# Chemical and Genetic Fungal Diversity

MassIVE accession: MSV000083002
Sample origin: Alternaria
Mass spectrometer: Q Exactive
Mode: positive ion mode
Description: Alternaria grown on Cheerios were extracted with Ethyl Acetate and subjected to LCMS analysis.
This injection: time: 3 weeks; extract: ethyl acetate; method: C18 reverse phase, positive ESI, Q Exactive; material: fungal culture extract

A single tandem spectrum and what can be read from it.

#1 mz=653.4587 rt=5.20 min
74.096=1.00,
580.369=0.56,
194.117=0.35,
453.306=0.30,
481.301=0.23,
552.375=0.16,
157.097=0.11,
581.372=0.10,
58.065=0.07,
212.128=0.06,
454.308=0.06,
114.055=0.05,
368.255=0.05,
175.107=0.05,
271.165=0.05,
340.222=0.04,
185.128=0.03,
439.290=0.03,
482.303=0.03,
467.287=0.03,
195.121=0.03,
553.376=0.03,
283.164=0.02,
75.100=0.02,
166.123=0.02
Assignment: Low-mass fragments fit 157.097 C7H13N2O2+, 114.055 C5H8NO2+, 74.096 C4H12N+, 58.065 C3H8N+.
